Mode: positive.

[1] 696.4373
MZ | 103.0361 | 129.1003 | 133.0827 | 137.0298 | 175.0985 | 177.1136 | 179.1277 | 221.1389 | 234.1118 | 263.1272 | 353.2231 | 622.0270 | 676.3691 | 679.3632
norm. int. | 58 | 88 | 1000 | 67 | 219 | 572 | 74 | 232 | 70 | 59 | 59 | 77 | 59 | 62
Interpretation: Best ion formula, uncertain: C30H66NO16+. RT 3.4 min.

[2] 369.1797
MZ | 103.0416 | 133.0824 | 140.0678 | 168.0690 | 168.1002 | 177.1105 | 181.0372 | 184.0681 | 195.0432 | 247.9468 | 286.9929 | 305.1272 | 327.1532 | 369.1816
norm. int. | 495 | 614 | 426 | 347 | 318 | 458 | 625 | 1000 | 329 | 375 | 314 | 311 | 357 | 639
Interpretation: Best ion formula, uncertain: C21H25N2O4+. This scan alone may not settle the call. RT 3.4 min.

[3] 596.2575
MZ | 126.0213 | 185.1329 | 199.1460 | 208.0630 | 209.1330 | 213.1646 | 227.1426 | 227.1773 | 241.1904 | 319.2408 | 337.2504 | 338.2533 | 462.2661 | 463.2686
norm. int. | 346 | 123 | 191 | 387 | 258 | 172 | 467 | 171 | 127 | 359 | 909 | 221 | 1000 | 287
ann | C2H8NO3S+ | - | - | C7H14NO4S+ | - | - | C16H19O+ | - | - | C24H31+ | C24H33O+ | - | C22H40NO9+ | -
Interpretation: [M+H]+ of C26H45NO10S2; a weak lead is 3-Sulfocholyltaurine, CC(CCC(=O)NCCS(=O)(=O)O)C1CCC2C3C(O)CC4CC(OS(=O)(=O)O)CCC4(C)C3CC(O)C12C or something close to it. Class: Steroids and steroid derivatives. RT 3.8 min.
Ranked candidates for C26H45NO10S2 [M+H]+: 3-Sulfocholyltaurine, CC(CCC(=O)NCCS(=O)(=O)O)C1CCC2C3C(O)CC4CC(OS(=O)(=O)O)CCC4(C)C3CC(O)C12C: 40% | CC(CCC(=O)NCCS(=O)(=O)O)C1CCC2C3C(OS(=O)(=O)O)CC4CC(O)CCC4(C)C3CC(O)C12C: 13% | CC(CCC(=O)NCCS(=O)(=O)O)C1CCC2C3C(OS(=O)(=O)O)C(O)C4CC(O)CCC4(C)C3CCC12C: 6% | something else: 41%

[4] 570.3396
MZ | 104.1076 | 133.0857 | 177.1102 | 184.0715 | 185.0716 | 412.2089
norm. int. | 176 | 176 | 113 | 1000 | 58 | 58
ann | C5H14NO+ | C6H13O3+ | - | C9H12O4+• | - | C17H35NO8P+
Interpretation: Tentatively the lipid LPC 18:1;O3 (C26H52NO10P, [M+H]+). This scan alone may not settle the call. RT 3.8 min.

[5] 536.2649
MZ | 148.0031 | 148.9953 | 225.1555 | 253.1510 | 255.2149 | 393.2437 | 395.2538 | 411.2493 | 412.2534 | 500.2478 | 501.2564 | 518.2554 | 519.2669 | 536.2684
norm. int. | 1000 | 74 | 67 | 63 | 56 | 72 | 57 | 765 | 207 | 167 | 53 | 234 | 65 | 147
ann | - | - | - | - | - | - | C24H36NaO3+ | C24H36NaO4+ | - | - | - | C26H41NNaO6S+ | - | precursor
Interpretation: Likely CC(CCC(=O)NCCS(=O)(=O)O)C1CCC2C3C(O)CC4CC(=O)CCC4(C)C3CC(O)C12C or a close isomer (C26H43NO7S, [M+Na]+). Class: Steroids and steroid derivatives. RT 4.0 min.
Ranked candidates for C26H43NO7S [M+Na]+: CC(CCC(=O)NCCS(=O)(=O)O)C1CCC2C3C(O)CC4CC(=O)CCC4(C)C3CC(O)C12C: 27% | something else: 73%

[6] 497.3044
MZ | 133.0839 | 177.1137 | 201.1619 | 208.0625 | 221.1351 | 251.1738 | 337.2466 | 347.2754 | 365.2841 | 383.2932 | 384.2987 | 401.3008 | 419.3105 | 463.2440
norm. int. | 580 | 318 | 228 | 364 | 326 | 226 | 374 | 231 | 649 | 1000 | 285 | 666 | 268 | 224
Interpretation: Formula: undetermined. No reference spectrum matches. RT 4.1 min.

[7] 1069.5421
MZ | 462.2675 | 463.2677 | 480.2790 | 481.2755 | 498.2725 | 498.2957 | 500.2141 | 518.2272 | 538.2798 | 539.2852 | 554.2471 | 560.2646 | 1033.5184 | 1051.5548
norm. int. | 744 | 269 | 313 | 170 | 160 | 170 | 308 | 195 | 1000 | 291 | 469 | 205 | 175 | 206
ann | - | - | - | - | - | C28H45KNO4+ | - | - | - | - | - | - | C52H86KN2O12S2+ | -
Interpretation: Best ion formula, uncertain: C52H90KN2O14S2+. This ion alone may not settle the call. RT 4.3 min.

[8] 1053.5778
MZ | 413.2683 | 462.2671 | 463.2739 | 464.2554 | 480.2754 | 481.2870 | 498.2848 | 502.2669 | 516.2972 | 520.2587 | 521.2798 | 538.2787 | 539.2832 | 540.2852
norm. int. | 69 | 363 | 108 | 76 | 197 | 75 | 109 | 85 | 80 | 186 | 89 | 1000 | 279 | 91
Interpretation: The ion is C52H90N2NaO14S2+. Much of the strong signal is not assigned to this ion. RT 4.4 min.

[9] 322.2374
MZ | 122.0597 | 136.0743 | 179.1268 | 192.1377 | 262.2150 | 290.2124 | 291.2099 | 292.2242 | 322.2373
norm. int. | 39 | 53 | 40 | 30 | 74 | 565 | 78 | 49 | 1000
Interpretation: Best ion formula, uncertain: C19H32NO3+. This scan alone may not settle the call. RT 4.4 min.

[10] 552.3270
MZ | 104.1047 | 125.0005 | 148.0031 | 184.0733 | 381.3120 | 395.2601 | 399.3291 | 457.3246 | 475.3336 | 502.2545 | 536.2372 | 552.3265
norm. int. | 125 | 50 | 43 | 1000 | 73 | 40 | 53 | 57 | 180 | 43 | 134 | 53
ann | - | - | - | C5H15NO4P+ | C20H46O4P+ | - | - | - | - | - | - | precursor
Interpretation: Best ion formula, uncertain: C26H51NO9P+. RT 4.5 min.

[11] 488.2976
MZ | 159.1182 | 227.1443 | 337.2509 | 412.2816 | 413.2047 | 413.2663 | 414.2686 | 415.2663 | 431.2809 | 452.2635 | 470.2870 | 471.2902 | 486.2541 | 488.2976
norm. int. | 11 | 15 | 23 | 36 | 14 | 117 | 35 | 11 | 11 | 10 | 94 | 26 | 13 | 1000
ann | - | - | - | - | - | - | - | - | - | - | C26H41NNaO5+ | - | - | precursor
Interpretation: Likely glycocholic acid, CC(CCC(=O)NCC(=O)O)C1CCC2C3C(O)CC4CC(O)CCC4(C)C3CC(O)C12C or a close isomer (C26H43NO6, [M+Na]+). Class: Steroids and steroid derivatives. This scan alone may not settle the call. RT 4.5 min.
Ranked candidates for C26H43NO6 [M+Na]+: glycocholic acid, CC(CCC(=O)NCC(=O)O)C1CCC2C3C(O)CC4CC(O)CCC4(C)C3CC(O)C12C: 27% | CC(CCC(=O)NCC(=O)O)C1CCC2C3(O)CCC4CC(O)CCC4(C)C3CC(O)C12C: 8% | CC(CCC(=O)NCC(=O)O)C1CCC2C3CC(O)C4CC(O)CCC4(C)C3CC(O)C12C: 5% | something else: 60%

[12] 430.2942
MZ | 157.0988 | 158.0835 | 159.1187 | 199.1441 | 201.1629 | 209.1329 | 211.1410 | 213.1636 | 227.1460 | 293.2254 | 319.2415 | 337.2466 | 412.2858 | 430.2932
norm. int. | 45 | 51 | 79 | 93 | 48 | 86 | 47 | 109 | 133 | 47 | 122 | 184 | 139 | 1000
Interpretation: Best ion formula, uncertain: C26H40NO4+. This scan alone may not settle the call. RT 4.6 min.

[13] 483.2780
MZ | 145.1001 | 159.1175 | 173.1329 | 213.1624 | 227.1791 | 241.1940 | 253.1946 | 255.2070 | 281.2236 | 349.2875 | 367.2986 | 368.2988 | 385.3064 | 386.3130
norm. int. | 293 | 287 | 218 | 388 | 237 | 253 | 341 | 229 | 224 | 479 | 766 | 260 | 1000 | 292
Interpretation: By mass alone: 145.1001 C11H13+. Formula: undetermined. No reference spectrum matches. RT 4.6 min.

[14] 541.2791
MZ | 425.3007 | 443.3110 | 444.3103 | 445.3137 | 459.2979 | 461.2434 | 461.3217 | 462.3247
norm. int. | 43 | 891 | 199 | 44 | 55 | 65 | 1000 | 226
ann | - | C26H44NaO4+ | - | - | - | - | C26H46NaO5+ | -
Interpretation: Likely CC(CCC(CCO)OS(=O)(=O)O)C1CCC2C3C(O)CC4CC(O)CCC4(C)C3CC(O)C12C or a close isomer (C26H46O8S, [M+Na]+). Class: Steroids and steroid derivatives. RT 4.6 min.

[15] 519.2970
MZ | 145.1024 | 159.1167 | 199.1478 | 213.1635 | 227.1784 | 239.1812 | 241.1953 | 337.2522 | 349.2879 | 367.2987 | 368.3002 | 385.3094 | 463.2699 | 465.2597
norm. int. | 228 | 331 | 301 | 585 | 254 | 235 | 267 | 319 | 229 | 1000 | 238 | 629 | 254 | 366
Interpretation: Ion C26H47O8S+, likely [M+H]+ of C26H46O8S; structure open. RT 4.6 min.

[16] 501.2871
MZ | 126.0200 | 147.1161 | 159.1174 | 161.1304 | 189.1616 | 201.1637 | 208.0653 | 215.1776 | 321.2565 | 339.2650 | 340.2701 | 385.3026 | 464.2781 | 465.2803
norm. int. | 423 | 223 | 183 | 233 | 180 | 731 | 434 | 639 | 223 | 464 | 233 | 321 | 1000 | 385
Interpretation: The ion is C26H45O7S+. This scan alone may not settle the call. RT 4.7 min.

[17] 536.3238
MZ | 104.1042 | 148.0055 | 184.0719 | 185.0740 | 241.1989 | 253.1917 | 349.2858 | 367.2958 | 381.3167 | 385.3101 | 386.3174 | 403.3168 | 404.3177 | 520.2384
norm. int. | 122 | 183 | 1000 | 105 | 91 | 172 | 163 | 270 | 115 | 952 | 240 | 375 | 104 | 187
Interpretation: Formula: undetermined. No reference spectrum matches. RT 4.7 min.

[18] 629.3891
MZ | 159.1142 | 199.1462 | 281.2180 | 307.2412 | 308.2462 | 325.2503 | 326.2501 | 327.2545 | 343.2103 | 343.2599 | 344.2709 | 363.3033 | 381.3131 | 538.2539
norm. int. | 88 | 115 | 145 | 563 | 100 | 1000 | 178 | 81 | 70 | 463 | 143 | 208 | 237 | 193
ann | - | - | - | C23H31+ | - | C23H33O+ | - | - | C18H31O6+ | - | C23H36O2+• | - | - | -
Interpretation: Ion C33H57O11+, likely [M+H]+ of C33H56O11; structure open. Class: Steroids and steroid derivatives. This scan alone may not settle the call. RT 4.7 min.

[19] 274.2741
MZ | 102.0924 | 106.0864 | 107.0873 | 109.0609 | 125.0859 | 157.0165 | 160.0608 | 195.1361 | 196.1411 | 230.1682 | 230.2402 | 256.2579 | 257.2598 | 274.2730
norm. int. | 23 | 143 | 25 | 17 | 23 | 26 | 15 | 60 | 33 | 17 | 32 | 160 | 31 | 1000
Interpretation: Best ion formula, uncertain: C16H36NO2+. RT 4.8 min.

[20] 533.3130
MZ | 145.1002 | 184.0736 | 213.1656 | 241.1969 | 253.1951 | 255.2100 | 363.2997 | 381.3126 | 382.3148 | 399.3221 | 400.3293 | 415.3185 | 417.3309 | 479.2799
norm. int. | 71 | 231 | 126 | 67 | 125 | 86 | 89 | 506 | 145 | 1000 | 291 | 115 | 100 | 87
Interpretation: The ion is C27H49O8S+. This scan alone may not settle the call. Much of the strong signal is not assigned to this ion. RT 4.8 min.

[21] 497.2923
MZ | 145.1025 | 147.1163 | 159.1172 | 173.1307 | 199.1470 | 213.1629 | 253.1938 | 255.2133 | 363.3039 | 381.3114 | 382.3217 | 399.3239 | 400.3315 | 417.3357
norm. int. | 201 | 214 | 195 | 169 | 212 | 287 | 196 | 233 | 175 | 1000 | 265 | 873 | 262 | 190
ann | - | C11H15+ | C12H15+ | - | C15H19+ | C16H21+ | C19H25+ | C16H31S+ | - | - | - | C27H43O2+ | C27H44O2+• | C27H45O3+
Interpretation: The ion is C27H45O6S+. Class: Steroids and steroid derivatives. RT 4.9 min.

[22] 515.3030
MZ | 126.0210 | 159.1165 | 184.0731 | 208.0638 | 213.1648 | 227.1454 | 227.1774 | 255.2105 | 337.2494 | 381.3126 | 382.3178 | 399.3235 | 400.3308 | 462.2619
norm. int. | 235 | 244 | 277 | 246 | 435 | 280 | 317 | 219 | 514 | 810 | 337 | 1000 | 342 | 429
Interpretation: The ion is C27H47O7S+. This scan alone may not settle the call. RT 4.9 min.

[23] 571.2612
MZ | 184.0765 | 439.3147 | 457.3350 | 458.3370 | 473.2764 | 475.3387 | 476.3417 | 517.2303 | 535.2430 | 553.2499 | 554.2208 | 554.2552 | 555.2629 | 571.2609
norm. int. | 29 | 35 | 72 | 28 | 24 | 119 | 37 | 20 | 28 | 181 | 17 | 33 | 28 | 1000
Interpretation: Neutral losses: H2O to 553.2499, 3 H2O to 517.2303. Formula: undetermined. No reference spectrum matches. RT 4.9 min.

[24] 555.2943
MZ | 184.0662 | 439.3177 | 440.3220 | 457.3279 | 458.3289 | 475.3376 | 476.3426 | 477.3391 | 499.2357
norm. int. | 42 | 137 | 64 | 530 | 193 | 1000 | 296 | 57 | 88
ann | - | C24H48NaO3S+ | - | C27H46NaO4+ | - | C27H48NaO5+ | - | - | -
Interpretation: Ion C27H48NaO8S+, likely [M+Na]+ of C27H48O8S; structure open. Class: Steroids and steroid derivatives. This scan alone may not settle the call. RT 4.9 min.

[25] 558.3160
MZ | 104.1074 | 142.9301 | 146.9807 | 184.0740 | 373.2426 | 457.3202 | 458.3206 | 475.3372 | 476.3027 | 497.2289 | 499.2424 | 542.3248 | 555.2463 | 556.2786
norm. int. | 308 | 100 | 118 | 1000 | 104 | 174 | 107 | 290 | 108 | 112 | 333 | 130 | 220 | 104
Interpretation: Best ion formula, uncertain: C28H49NO8P+. RT 5.0 min.

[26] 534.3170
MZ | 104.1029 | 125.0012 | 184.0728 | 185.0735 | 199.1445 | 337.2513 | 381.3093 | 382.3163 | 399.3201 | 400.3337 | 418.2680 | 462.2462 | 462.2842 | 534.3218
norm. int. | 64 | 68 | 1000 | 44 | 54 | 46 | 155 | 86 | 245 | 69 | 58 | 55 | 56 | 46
ann | - | - | C5H15NO4P+ | - | - | C24H33O+ | - | - | - | - | C21H41NO5P+ | - | - | precursor
Interpretation: Best ion formula, uncertain: C26H49NO8P+. Class: Glycerophospholipids. RT 5.0 min.

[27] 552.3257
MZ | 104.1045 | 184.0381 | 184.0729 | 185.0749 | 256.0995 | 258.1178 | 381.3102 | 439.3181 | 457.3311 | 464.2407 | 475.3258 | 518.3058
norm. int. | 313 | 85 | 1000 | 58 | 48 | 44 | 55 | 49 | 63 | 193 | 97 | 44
ann | - | C11H6NO2+ | C5H15NO4P+ | - | - | - | C20H46O4P+ | C22H48O6P+ | - | C21H39NO8P+ | - | -
Interpretation: Ion C26H51NO9P+, likely [M+H]+ of C26H50NO9P; structure open. Class: Glycerophospholipids. This scan alone may not settle the call. RT 5.0 min.

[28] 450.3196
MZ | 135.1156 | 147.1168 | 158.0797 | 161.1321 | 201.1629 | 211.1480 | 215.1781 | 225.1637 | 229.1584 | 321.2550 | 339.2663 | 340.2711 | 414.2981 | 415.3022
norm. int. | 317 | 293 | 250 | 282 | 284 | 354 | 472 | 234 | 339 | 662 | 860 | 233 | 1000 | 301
ann | C10H15+ | C11H15+ | C7H12NO3+ (*C(C)CCC(=O)NCC(=O)O) | C12H17+ | C15H21+ | C16H19+ | C16H23+ | C17H21+ | C16H21O+ | C24H33+ | C24H35O+ | - | C26H40NO3+ | -
Interpretation: [M+H]+ of C26H43NO5, probably Glycoursodeoxycholic acid, CC(CCC(=O)NCC(=O)O)C1CCC2C3C(O)CC4CC(O)CCC4(C)C3CCC12C. Class: Steroids and steroid derivatives. RT 5.1 min.
Ranked candidates for C26H43NO5 [M+H]+: Glycoursodeoxycholic acid, CC(CCC(=O)NCC(=O)O)C1CCC2C3C(O)CC4CC(O)CCC4(C)C3CCC12C: 82% | glycodeoxycholic acid, CC(CCC(=O)NCC(=O)O)C1CCC2C3CCC4CC(O)CCC4(C)C3CC(O)C12C: 3% | something else: 15%

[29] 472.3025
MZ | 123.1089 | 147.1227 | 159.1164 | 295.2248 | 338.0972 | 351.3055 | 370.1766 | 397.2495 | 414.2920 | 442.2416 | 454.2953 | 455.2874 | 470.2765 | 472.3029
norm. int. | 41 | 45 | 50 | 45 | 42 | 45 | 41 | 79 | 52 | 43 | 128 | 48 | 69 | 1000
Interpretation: The ion is C26H43NNaO5+. This scan alone may not settle the call. RT 5.1 min.

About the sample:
Source given for the study: animalia
MS platform: maXis
Preparation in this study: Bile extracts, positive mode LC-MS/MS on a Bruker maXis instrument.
Method: positive mode LC-MS/MS, maXis
Material: bile
Data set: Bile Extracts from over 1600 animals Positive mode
